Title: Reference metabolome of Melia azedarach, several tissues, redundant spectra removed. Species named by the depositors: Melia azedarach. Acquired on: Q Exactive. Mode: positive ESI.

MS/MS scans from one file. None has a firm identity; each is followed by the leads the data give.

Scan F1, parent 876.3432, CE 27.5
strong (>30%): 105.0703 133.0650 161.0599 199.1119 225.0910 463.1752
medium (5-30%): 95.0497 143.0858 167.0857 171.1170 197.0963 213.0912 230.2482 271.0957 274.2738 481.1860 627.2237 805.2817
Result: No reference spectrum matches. No confident formula. Fragments with one fitting formula: 171.1170 C13H15+, 143.0858 C11H11+, 105.0703 C8H9+, 95.0497 C6H7O+.

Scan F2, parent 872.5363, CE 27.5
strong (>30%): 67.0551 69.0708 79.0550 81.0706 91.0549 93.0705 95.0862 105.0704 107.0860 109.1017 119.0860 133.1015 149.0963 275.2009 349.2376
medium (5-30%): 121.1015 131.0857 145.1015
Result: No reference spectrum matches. No confident formula. Fragments with one fitting formula: 149.0963 C10H13O+, 145.1015 C11H13+, 133.1015 C10H13+, 131.0857 C10H11+, 121.1015 C9H13+, 119.0860 C9H11+, 109.1017 C8H13+, 107.0860 C8H11+, 105.0704 C8H9+, 95.0862 C7H11+, 93.0705 C7H9+, 91.0549 C7H7+, 81.0706 C6H9+, 79.0550 C6H7+.

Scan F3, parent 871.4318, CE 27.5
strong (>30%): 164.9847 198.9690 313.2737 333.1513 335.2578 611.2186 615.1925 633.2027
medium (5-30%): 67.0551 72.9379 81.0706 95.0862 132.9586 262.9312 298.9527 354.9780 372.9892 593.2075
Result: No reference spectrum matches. No confident formula. Fragments with one fitting formula: 95.0862 C7H11+, 81.0706 C6H9+.

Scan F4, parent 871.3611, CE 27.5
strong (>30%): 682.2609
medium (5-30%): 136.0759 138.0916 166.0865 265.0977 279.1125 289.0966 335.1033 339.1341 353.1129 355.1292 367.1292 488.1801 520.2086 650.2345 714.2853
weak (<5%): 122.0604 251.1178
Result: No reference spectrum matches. No confident formula. Fragments with one fitting formula: 138.0916 C8H12NO+, 136.0759 C8H10NO+.

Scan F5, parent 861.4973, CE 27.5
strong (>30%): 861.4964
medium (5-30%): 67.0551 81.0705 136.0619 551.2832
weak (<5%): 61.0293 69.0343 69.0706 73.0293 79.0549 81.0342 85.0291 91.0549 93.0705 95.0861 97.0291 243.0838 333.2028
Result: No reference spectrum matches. No confident formula. Fragments with one fitting formula: 136.0619 C5H6N5+, 97.0291 C5H5O2+, 95.0861 C7H11+, 93.0705 C7H9+, 91.0549 C7H7+, 85.0291 C4H5O2+, 81.0705 C6H9+, 81.0342 C5H5O+, 79.0549 C6H7+.

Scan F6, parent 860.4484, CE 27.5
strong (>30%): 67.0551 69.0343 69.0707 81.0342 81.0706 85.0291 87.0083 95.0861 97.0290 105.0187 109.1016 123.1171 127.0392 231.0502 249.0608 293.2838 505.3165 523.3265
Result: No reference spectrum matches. No confident formula. Fragments with one fitting formula: 127.0392 C6H7O3+, 123.1171 C9H15+, 109.1016 C8H13+, 105.0187 C3H5O4+, 97.0290 C5H5O2+, 95.0861 C7H11+, 87.0083 C3H3O3+, 85.0291 C4H5O2+, 81.0706 C6H9+, 81.0342 C5H5O+.

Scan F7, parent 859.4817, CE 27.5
strong (>30%): 859.4807 [C45H72NaO14+ (precursor)]
medium (5-30%): 551.2833 [C27H44NaO10+] 841.4718 [C45H70NaO13+]
weak (<5%): 61.0293 [C2H5O2+] 67.0551 [C5H7+] 69.0344 [C4H5O+] 69.0707 [C5H9+] 73.0292 [C3H5O2+] 79.0550 [C6H7+] 81.0706 [C6H9+] 85.0291 [C4H5O2+] 91.0548 [C7H7+] 93.0706 [C7H9+] 95.0861 [C7H11+] 97.0290 [C5H5O2+] 105.0704 [C8H9+] 243.0841 [C9H16NaO6+] 549.2681 [C27H42NaO10+]
Result: Ion formula probably C45H72NaO14+.

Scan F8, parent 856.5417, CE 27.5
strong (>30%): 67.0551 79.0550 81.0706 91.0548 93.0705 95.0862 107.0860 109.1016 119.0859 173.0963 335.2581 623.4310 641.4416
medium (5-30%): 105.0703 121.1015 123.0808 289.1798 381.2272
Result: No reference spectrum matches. No confident formula. Fragments with one fitting formula: 123.0808 C8H11O+, 121.1015 C9H13+, 119.0859 C9H11+, 109.1016 C8H13+, 107.0860 C8H11+, 105.0703 C8H9+, 95.0862 C7H11+, 93.0705 C7H9+, 91.0548 C7H7+, 81.0706 C6H9+, 79.0550 C6H7+.

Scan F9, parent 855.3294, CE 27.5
strong (>30%): 204.0657 [C11H10NO3+] 259.1078 [C14H15N2O3+] 301.1183 [C16H17N2O4+] 319.1288 [C16H19N2O5+] 337.1394 [C16H21N2O6+]
medium (5-30%): 172.0394 [C10H6NO2+] 203.1180 [C12H15N2O+] 214.0863 [C13H12NO2+] 231.1130 [C13H15N2O2+] 255.1127 [C15H15N2O2+] 273.1234 [C15H17N2O3+] 357.1449 [C19H21N2O5+]
weak (<5%): 122.0604 [C7H8NO+] 166.0863 [C9H12NO2+] 186.0915 [C12H12NO+] 215.0815 [C12H11N2O2+] 256.0974 [C15H14NO3+] 325.1183 [C18H17N2O4+]
Result: Ion formula probably C41H51N4O16+.

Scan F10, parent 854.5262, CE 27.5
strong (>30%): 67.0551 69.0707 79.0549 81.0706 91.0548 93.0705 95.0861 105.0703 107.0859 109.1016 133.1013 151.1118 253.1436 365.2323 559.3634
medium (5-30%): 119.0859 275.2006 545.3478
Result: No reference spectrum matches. No confident formula. Fragments with one fitting formula: 151.1118 C10H15O+, 133.1013 C10H13+, 119.0859 C9H11+, 109.1016 C8H13+, 107.0859 C8H11+, 105.0703 C8H9+, 95.0861 C7H11+, 93.0705 C7H9+, 91.0548 C7H7+, 81.0706 C6H9+, 79.0549 C6H7+.

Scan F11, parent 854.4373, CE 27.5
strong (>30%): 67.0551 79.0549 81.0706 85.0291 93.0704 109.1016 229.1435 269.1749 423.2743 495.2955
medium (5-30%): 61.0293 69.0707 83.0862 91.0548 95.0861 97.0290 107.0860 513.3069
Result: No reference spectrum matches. No confident formula. Fragments with one fitting formula: 109.1016 C8H13+, 107.0860 C8H11+, 97.0290 C5H5O2+, 95.0861 C7H11+, 93.0704 C7H9+, 91.0548 C7H7+, 85.0291 C4H5O2+, 83.0862 C6H11+, 81.0706 C6H9+, 79.0549 C6H7+.

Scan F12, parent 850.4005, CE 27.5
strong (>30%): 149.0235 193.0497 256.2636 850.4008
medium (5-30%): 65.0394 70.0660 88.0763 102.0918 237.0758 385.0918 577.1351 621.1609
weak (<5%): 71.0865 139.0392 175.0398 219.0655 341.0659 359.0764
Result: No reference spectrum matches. No confident formula. Fragments with one fitting formula: 102.0918 C5H12NO+, 88.0763 C4H10NO+.

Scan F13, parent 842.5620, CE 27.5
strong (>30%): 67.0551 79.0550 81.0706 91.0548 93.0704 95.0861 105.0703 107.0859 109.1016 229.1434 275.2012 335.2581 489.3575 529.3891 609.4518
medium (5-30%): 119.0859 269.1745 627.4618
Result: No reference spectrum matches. No confident formula. Fragments with one fitting formula: 119.0859 C9H11+, 109.1016 C8H13+, 107.0859 C8H11+, 105.0703 C8H9+, 95.0861 C7H11+, 93.0704 C7H9+, 91.0548 C7H7+, 81.0706 C6H9+, 79.0550 C6H7+.

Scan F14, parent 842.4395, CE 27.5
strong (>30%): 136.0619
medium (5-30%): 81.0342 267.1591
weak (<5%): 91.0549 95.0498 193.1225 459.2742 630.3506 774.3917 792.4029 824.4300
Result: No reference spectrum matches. No confident formula. Fragments with one fitting formula: 136.0619 C5H6N5+, 81.0342 C5H5O+.

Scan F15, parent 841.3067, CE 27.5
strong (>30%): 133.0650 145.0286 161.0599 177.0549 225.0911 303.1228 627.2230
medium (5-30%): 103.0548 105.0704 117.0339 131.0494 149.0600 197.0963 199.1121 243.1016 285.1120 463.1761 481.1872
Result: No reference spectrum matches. No confident formula. Fragments with one fitting formula: 105.0704 C8H9+, 103.0548 C8H7+.

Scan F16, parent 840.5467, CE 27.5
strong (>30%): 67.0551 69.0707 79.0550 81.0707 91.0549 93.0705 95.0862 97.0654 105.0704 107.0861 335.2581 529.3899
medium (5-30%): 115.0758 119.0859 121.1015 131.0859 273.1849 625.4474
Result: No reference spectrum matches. No confident formula. Fragments with one fitting formula: 131.0859 C10H11+, 121.1015 C9H13+, 119.0859 C9H11+, 115.0758 C6H11O2+, 107.0861 C8H11+, 105.0704 C8H9+, 97.0654 C6H9O+, 95.0862 C7H11+, 93.0705 C7H9+, 91.0549 C7H7+, 79.0550 C6H7+.

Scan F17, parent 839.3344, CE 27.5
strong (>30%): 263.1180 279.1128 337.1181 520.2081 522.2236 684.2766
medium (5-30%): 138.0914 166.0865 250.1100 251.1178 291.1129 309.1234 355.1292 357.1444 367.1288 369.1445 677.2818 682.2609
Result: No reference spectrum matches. No confident formula. Losses from the precursor: C6H10O5 to 677.2818. Fragments with one fitting formula: 138.0914 C8H12NO+.

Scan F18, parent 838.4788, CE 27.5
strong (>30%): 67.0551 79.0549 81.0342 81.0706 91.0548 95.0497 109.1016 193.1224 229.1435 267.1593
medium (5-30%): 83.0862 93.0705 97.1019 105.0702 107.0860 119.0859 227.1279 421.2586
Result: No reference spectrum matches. No confident formula. Fragments with one fitting formula: 119.0859 C9H11+, 109.1016 C8H13+, 107.0860 C8H11+, 105.0702 C8H9+, 97.1019 C7H13+, 95.0497 C6H7O+, 93.0705 C7H9+, 91.0548 C7H7+, 83.0862 C6H11+, 81.0706 C6H9+, 81.0342 C5H5O+, 79.0549 C6H7+.

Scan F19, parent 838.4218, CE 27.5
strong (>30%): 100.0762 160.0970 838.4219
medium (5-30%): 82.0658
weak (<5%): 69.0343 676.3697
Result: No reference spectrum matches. No confident formula. Fragments with one fitting formula: 160.0970 C7H14NO3+, 100.0762 C5H10NO+, 82.0658 C5H8N+.

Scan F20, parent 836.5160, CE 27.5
strong (>30%): 67.0551 [C5H7+] 79.0549 [C6H7+] 81.0706 [C6H9+] 91.0548 [C7H7+] 93.0705 [C7H9+] 95.0861 [C7H11+] 105.0704 [C8H9+] 117.0702 [C9H9+] 119.0859 [C9H11+] 121.1015 [C9H13+] 131.0857 [C10H11+] 133.1014 [C10H13+] 145.1012 [C11H13+] 351.2531 [C21H35O4+] 507.2595 [C27H39O9+] 783.4677 [C45H67O11+]
medium (5-30%): 107.0860 [C8H11+] 135.1170 [C10H15+]
Result: Likely formula C45H70O13 ([M+NH4]+, ion C45H74NO13+).

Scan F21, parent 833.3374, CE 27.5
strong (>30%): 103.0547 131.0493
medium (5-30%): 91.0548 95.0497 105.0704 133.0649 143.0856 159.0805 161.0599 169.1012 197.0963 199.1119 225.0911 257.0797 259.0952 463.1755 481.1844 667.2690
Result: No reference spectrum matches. No confident formula. Fragments with one fitting formula: 169.1012 C13H13+, 159.0805 C11H11O+, 143.0856 C11H11+, 105.0704 C8H9+, 103.0547 C8H7+, 95.0497 C6H7O+, 91.0548 C7H7+.

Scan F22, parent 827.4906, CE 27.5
strong (>30%): 827.4921 [C45H72NaO12+ (precursor)]
medium (5-30%): 61.0293 [C2H5O2+] 67.0551 [C5H7+] 79.0549 [C6H7+] 81.0706 [C6H9+] 85.0291 [C4H5O2+] 93.0705 [C7H9+] 97.0291 [C5H5O2+] 331.1882 [C18H28NaO4+] 519.2940 [C27H44NaO8+]
weak (<5%): 69.0343 [C4H5O+] 73.0292 [C3H5O2+] 91.0397 [C3H7O3+] 91.0549 [C7H7+] 95.0862 [C7H11+] 107.0859 [C8H11+] 109.1018 [C8H13+] 549.2700
Result: Likely formula C45H72O12 ([M+Na]+, ion C45H72NaO12+).

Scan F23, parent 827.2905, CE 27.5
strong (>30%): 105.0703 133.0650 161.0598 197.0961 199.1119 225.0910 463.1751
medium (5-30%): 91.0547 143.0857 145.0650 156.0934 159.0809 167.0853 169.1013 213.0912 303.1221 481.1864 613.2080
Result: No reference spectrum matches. No confident formula. Fragments with one fitting formula: 169.1013 C13H13+, 143.0857 C11H11+, 105.0703 C8H9+, 91.0547 C7H7+.

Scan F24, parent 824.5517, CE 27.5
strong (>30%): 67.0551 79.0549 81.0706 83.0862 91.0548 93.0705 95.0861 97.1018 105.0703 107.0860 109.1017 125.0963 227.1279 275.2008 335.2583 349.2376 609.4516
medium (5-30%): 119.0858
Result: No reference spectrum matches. No confident formula. Fragments with one fitting formula: 125.0963 C8H13O+, 119.0858 C9H11+, 109.1017 C8H13+, 107.0860 C8H11+, 105.0703 C8H9+, 97.1018 C7H13+, 95.0861 C7H11+, 93.0705 C7H9+, 91.0548 C7H7+, 83.0862 C6H11+, 81.0706 C6H9+, 79.0549 C6H7+.

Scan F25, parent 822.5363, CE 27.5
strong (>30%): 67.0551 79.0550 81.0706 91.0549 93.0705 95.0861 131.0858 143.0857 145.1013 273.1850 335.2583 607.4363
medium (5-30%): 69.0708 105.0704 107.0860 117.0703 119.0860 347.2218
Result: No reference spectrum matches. No confident formula. Fragments with one fitting formula: 145.1013 C11H13+, 143.0857 C11H11+, 131.0858 C10H11+, 119.0860 C9H11+, 117.0703 C9H9+, 107.0860 C8H11+, 105.0704 C8H9+, 95.0861 C7H11+, 93.0705 C7H9+, 91.0549 C7H7+, 81.0706 C6H9+, 79.0550 C6H7+.
